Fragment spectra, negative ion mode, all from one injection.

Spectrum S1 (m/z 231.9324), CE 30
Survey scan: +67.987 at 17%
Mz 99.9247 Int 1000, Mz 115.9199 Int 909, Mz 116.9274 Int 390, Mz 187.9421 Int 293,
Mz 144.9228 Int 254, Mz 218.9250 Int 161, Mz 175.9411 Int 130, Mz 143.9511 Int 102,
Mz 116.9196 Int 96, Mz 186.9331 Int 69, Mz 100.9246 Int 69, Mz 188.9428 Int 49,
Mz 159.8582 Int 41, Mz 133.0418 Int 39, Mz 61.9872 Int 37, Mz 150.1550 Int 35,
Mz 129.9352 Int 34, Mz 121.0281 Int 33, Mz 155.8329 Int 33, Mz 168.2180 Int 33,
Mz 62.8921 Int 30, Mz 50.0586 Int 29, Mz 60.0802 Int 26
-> Reads as inorganic or metal-containing ion. Retention time: 56.5 min.

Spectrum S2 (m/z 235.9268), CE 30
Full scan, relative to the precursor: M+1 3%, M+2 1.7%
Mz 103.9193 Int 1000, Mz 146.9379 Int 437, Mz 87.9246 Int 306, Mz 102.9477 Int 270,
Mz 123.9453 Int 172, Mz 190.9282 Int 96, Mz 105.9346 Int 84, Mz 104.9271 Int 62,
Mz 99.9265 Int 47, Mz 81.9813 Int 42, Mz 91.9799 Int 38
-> Reads as inorganic or metal-containing ion. Retention time: 56.7 min.

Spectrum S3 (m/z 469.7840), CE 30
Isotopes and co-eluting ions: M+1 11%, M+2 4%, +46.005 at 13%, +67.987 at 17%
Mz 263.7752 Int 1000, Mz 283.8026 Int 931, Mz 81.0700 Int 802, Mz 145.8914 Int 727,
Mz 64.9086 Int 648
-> Reads as inorganic or metal-containing ion. Retention time: 56.8 min.

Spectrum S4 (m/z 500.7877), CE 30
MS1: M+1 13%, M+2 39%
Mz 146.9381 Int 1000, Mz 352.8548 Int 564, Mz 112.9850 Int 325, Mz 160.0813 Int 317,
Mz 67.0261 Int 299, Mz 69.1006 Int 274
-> Reads as inorganic or metal-containing ion. This scan alone may not settle the call. Retention time: 56.8 min.

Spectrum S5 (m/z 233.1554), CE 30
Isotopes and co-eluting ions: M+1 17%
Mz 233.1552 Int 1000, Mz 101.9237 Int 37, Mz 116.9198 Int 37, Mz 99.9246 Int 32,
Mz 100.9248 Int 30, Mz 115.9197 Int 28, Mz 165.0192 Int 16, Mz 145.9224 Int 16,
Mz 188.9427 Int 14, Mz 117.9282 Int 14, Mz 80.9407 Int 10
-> Reads as inorganic or metal-containing ion. Retention time: 56.9 min.

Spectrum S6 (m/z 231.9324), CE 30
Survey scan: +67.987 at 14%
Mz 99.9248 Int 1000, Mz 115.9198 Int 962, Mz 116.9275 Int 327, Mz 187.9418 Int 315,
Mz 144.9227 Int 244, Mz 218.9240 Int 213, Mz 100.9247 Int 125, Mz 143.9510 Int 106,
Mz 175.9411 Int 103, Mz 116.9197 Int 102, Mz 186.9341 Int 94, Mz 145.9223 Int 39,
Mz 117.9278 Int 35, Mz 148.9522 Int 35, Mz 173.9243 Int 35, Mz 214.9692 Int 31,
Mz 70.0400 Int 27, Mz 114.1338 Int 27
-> Reads as inorganic or metal-containing ion. Retention time: 57.1 min.

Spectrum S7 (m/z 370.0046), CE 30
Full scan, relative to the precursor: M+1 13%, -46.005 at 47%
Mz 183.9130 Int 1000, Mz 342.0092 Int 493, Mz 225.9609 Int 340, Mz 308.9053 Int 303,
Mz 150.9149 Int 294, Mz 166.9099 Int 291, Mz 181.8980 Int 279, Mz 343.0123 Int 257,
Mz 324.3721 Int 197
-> Reads as inorganic or metal-containing ion. Retention time: 57.1 min.

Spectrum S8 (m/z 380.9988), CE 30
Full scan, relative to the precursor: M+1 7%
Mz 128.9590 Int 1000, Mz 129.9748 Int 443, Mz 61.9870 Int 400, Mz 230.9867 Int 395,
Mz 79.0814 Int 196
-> Reads as inorganic or metal-containing ion. Retention time: 57.1 min.

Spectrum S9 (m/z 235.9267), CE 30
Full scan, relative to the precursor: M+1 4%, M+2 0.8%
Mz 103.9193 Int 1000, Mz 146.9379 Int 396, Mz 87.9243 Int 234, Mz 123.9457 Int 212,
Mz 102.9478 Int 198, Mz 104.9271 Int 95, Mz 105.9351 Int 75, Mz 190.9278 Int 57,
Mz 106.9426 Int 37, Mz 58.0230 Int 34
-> Reads as inorganic or metal-containing ion. Retention time: 57.2 min.

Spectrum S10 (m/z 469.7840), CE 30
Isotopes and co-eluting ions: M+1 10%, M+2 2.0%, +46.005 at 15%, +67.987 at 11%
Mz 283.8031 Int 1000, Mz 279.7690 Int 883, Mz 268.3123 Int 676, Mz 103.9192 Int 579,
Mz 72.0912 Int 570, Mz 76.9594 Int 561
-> Reads as inorganic or metal-containing ion. Retention time: 57.3 min.

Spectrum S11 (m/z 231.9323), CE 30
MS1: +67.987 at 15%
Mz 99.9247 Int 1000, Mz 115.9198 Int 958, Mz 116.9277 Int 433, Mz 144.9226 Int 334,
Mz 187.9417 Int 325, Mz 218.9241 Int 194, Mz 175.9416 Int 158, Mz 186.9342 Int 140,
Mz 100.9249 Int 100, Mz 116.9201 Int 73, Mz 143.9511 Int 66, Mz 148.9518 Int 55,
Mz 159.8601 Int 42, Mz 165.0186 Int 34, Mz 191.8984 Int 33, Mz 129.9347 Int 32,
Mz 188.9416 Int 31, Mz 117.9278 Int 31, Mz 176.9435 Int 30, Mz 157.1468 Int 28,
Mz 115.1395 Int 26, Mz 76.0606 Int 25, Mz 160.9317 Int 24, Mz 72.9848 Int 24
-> Reads as inorganic or metal-containing ion. Retention time: 57.3 min.

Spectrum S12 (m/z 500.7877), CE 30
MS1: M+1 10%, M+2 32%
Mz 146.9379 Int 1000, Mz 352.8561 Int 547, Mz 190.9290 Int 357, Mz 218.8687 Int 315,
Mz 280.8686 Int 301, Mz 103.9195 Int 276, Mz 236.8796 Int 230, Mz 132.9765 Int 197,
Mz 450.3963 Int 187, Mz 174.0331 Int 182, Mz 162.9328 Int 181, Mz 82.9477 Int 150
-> Reads as inorganic or metal-containing ion. Retention time: 57.3 min.

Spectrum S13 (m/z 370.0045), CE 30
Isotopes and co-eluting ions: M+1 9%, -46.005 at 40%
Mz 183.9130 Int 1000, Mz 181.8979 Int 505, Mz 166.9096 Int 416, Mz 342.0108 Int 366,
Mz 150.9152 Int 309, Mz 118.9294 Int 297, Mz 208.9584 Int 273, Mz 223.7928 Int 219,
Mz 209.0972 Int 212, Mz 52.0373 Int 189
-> Reads as inorganic or metal-containing ion. Retention time: 57.3 min.

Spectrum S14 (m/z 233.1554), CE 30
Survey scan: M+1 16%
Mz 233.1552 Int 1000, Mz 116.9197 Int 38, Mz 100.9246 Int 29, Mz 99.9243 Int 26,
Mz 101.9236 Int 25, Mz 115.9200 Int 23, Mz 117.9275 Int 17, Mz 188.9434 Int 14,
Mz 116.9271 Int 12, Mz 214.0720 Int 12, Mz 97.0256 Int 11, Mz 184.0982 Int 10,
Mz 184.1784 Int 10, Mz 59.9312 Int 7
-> Reads as inorganic or metal-containing ion. Retention time: 57.5 min.

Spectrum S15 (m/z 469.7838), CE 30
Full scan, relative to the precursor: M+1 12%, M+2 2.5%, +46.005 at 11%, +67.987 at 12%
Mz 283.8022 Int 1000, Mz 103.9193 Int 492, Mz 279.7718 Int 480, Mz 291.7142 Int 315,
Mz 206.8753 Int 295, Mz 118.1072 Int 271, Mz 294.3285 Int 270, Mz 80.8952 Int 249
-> Reads as inorganic or metal-containing ion. Retention time: 57.6 min.

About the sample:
Organism listed for the study: Reticulitermes speratus
MS platform: Q Exactive
Sample metadata: organism: Reticulitermes speratus; tissue: Queen food; isolate: QF_MT548
Accession: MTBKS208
